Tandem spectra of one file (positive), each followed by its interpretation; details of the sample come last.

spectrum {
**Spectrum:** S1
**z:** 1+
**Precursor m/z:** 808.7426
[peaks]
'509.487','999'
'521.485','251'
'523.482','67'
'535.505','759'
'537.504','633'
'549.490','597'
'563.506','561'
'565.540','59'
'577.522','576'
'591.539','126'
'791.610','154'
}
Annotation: The ion is C50H98NO6+. Retention time: 1649 s.

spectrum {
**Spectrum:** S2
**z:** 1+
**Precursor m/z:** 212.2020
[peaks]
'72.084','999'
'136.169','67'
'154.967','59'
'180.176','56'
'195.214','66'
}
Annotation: Ion formula probably C13H26NO+. Some main peaks are unassigned, so the spectrum may be mixed. Retention time: 1652 s.

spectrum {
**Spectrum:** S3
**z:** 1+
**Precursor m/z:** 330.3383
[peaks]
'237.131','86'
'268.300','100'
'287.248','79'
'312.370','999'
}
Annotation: Ion formula probably C20H44NO2+. Some main peaks are unassigned, so the spectrum may be mixed. Retention time: 1654 s.

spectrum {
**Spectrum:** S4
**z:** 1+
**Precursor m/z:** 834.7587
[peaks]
'521.523','75'
'535.573','999'
'547.506','55'
'549.527','914' (C36H69O3+)
'561.551','423'
'563.552','850'
'575.531','302' (C37H69NO3+•)
'577.551','80'
'589.550','489'
'603.531','43'
'817.686','271'
}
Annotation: Ion formula probably C52H100NO6+. Class: Glycerolipids. Estimated probability 0.81. Retention time: 1654 s.

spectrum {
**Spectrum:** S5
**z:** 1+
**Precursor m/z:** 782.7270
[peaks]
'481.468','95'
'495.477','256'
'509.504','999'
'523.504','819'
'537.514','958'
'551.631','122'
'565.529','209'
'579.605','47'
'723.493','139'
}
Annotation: The ion is C48H96NO6+. A better scan would help confirm this. Retention time: 1657 s.

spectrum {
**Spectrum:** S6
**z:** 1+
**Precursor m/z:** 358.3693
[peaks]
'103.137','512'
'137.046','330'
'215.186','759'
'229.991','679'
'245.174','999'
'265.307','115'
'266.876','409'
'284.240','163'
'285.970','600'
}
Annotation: Ion formula probably C22H48NO2+. Retention time: 1658 s.

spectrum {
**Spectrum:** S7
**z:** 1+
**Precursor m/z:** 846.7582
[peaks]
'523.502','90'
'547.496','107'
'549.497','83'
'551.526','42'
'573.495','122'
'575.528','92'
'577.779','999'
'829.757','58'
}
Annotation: The ion is C53H100NO6+. A better scan would help confirm this. Some main peaks are unassigned, so the spectrum may be mixed. Retention time: 1659 s.

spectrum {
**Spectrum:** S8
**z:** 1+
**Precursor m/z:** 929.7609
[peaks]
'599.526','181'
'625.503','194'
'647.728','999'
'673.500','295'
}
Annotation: The ion is C59H102NaO6+. A better scan would help confirm this. Retention time: 1663 s.

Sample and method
Organism or sample type: Homo sapiens
MS platform: LTQ Orbitrap Velos
Study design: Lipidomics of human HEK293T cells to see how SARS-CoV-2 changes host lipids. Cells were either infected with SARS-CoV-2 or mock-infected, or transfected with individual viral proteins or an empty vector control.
Time: 48 h
Treatment: viral protein NSP6 plasmid
Material: cells
Strain: HEK293T
Study: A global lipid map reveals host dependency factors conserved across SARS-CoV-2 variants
